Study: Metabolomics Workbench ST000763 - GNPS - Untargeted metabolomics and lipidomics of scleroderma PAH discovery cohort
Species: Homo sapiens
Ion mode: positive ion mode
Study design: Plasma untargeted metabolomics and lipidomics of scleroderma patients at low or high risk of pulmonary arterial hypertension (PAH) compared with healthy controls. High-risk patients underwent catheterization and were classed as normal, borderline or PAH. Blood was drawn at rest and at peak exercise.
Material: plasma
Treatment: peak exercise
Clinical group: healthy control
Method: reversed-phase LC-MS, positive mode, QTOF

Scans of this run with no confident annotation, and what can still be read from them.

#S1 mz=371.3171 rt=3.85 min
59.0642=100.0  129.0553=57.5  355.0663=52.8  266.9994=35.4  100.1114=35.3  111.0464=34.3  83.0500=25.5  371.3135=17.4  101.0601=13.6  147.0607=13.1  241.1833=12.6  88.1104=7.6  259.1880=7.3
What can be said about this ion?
Likely formula C22H42O4 ([M+H]+, ion C22H43O4+).

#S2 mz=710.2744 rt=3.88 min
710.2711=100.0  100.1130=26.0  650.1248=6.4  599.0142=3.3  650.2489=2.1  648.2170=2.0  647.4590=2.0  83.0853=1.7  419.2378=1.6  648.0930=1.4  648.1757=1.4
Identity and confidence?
Small ions: 100.1130 C6H14N+, 83.0853 C6H11+. No confident formula. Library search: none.

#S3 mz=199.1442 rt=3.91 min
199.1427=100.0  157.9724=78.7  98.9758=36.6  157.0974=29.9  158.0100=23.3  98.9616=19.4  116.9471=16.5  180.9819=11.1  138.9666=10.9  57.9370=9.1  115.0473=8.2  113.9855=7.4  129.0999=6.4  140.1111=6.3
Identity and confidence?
Ion formula probably C10H19N2O2+. This spectrum alone may not be enough to confirm it. Some main peaks are unassigned, so the spectrum may be mixed.

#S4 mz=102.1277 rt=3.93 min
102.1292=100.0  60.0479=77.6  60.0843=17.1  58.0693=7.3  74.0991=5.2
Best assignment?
Ion formula probably C6H16N+.

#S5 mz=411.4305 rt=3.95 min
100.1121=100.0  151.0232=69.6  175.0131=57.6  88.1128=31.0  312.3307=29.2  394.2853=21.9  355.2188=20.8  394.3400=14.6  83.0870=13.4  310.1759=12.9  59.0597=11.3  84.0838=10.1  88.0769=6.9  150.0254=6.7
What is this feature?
Ion formula C26H55N2O+; adduct and structure open. This scan alone may not settle the call.

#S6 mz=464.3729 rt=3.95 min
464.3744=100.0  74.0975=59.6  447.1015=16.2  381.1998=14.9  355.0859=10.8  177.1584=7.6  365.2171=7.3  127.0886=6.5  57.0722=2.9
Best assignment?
Ion formula probably C28H50NO4+.

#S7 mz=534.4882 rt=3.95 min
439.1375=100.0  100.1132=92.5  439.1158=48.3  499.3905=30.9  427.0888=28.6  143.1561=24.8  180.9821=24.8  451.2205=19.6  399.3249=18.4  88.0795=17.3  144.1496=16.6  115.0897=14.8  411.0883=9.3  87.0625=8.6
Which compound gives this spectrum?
Small ions: 144.1496 C7H18N3+, 100.1132 C6H14N+. No confident formula. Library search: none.

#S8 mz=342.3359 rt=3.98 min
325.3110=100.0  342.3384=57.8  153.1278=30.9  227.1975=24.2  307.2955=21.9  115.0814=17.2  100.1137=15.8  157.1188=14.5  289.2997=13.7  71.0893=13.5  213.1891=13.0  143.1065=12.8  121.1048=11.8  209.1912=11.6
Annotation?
Ion formula C21H44NO2+; adduct and structure open.

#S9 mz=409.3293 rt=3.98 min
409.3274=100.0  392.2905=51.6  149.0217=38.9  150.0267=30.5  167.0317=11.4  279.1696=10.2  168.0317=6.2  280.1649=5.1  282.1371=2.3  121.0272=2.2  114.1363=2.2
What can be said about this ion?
Ion formula C23H46NaO4+; adduct and structure open. Another ion of the same compound would help confirm this.

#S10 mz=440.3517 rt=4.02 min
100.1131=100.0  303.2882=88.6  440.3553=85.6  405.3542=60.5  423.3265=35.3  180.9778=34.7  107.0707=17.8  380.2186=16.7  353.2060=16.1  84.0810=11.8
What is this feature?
Precursor loses NH3 to 423.3265. Small ions: 107.0707 C4H11O3+, 100.1131 C6H14N+, 84.0810 C5H10N+. No confident formula. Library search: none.

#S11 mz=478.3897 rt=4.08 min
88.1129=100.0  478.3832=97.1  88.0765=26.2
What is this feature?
Formula candidates: C29H52NO4+ (score 0.57, explains 79%). Top candidate: [M+H]+ of C29H51NO4. Under C29H52NO4+: peaks explained: 88.1129 C5H14N+, 88.0765 C4H10NO+. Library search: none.

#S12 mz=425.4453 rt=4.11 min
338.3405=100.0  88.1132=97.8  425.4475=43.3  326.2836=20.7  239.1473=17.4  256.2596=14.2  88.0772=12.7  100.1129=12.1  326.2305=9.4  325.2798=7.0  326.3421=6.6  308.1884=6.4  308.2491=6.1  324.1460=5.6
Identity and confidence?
Ion formula probably C27H57N2O+. This scan alone may not settle the call.
Peak assignments: 425.4475 = C27H57N2O+ (precursor) | 338.3405 = C22H44NO+ loss of C5H13N | 326.3421 = C21H44NO+ loss of C6H13N | 100.1129 = C6H14N+ | 88.1132 = C5H14N+

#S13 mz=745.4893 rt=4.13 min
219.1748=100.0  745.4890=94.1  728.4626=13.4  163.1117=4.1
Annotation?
[M+NH4]+ of C44H61N3O6; best candidate, uncertain: CC(C)(C)c1cc(Cn2c(=O)n(Cc3cc(C(C)(C)C)c(O)c(C(C)(C)C)c3)c(=O)n(Cc3cc(C(C)(C)C)c(O)c(C(C)(C)C)c3)c2=O)ccc1O.
Peak assignments: 745.4890 = C44H65N4O6+ (precursor) | 728.4626 = C44H62N3O6+ loss of NH3 | 219.1748 = C15H23O+ | 163.1117 = C11H15O+
Possible structures for C44H61N3O6 [M+NH4]+ (probability): CC(C)(C)c1cc(Cn2c(=O)n(Cc3cc(C(C)(C)C)c(O)c(C(C)(C)C)c3)c(=O)n(Cc3cc(C(C)(C)C)c(O)c(C(C)(C)C)c3)c2=O)ccc1O 0.67 | not listed 0.33

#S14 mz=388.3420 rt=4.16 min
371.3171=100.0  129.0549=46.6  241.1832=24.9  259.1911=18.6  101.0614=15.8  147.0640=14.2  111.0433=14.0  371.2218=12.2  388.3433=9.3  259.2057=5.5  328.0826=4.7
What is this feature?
Ion formula probably C22H46NO4+. Another ion of the same compound would help confirm this.
Peak assignments: 388.3433 = C22H46NO4+ (precursor) | 371.3171 = C22H43O4+ loss of NH3 | 259.1911 = C14H27O4+ | 129.0549 = C6H9O3+ | 111.0433 = C6H7O2+

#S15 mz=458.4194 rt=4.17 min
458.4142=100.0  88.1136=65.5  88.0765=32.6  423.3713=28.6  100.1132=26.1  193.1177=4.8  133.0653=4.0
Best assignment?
Small ions: 100.1132 C6H14N+, 88.0765 C4H10NO+. No confident formula. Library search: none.
